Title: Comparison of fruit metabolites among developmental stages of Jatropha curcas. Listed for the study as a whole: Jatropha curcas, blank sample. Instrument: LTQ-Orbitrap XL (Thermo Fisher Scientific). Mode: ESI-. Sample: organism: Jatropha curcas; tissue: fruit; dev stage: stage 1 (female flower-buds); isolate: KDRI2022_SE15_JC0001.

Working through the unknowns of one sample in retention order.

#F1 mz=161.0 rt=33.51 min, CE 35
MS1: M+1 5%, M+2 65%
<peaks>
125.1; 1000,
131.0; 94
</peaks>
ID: Best ion formula, uncertain: C6H3Cl2O-. A better scan would help confirm this.

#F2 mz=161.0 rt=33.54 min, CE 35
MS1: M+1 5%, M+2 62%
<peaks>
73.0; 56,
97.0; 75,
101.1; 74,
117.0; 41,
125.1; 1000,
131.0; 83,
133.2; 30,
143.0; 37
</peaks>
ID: Best ion formula, uncertain: C6H3Cl2O-. A better scan would help confirm this.

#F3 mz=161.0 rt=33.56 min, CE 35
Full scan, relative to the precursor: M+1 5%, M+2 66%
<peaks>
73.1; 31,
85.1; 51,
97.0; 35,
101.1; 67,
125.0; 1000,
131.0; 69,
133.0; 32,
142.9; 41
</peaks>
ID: Best ion formula, uncertain: C6H3Cl2O-. A better scan would help confirm this.

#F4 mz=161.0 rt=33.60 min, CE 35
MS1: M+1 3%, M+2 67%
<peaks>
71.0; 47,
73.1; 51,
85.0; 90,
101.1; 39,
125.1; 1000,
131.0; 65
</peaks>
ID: Best ion formula, uncertain: C6H3Cl2O-. A better scan would help confirm this.

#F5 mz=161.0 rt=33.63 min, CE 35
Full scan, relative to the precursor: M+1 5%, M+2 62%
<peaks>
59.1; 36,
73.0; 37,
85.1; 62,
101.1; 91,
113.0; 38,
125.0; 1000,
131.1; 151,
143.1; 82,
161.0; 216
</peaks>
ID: The ion is C6H3Cl2O-. A better scan would help confirm this.

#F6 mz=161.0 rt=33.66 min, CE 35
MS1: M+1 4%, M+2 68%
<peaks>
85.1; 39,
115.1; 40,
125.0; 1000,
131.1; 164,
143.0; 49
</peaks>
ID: The ion is C6H3Cl2O-. A better scan would help confirm this.

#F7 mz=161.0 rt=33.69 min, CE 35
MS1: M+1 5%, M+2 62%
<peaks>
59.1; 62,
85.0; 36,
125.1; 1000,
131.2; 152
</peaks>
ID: The ion is C6H3Cl2O-. A better scan would help confirm this.

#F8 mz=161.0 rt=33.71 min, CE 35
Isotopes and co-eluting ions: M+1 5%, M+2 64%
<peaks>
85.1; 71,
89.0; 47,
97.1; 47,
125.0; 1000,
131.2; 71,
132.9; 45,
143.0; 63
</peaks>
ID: Ion C6H3Cl2O-, likely [M-H]- of C6H4Cl2O; structure open. A better scan would help confirm this.
Structure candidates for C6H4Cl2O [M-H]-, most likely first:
0.13 3,4-Dichlorophenol, Oc1ccc(Cl)c(Cl)c1
0.05 2,3-Dichlorophenol, Oc1cccc(Cl)c1Cl
0.04 2,6-Dichlorophenol, Oc1c(Cl)cccc1Cl
0.04 2,5-Dichlorophenol, Oc1cc(Cl)ccc1Cl
0.03 2,4-Dichlorophenol, Oc1ccc(Cl)cc1Cl
0.71 none of these

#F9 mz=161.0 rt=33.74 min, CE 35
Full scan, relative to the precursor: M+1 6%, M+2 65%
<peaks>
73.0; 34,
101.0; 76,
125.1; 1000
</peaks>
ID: The ion is C6H3Cl2O-. A better scan would help confirm this.

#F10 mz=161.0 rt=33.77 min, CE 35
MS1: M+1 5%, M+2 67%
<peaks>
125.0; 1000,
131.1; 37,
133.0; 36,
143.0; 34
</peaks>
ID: Best ion formula, uncertain: C6H3Cl2O-.

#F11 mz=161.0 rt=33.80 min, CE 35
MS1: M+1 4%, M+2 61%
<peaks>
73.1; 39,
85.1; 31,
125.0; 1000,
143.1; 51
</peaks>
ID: The ion is C6H3Cl2O-. A better scan would help confirm this.

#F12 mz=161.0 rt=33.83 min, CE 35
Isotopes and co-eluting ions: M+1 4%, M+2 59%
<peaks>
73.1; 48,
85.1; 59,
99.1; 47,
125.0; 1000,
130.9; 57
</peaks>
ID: Reads as inorganic or metal-containing ion.

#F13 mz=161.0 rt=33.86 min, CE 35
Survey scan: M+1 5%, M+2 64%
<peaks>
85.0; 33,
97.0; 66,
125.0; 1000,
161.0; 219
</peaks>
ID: Best ion formula, uncertain: C6H3Cl2O-. A better scan would help confirm this.

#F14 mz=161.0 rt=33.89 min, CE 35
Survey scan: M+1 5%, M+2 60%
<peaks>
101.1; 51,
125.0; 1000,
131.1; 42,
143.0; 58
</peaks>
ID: Best ion formula, uncertain: C6H3Cl2O-. A better scan would help confirm this.

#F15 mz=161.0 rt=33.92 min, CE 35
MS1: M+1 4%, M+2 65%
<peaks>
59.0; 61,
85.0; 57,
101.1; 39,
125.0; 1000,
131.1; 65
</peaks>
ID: Best ion formula, uncertain: C6H3Cl2O-. A better scan would help confirm this.

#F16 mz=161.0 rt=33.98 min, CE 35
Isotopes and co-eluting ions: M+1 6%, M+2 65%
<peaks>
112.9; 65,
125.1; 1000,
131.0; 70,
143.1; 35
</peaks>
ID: Best ion formula, uncertain: C6H3Cl2O-. A better scan would help confirm this.
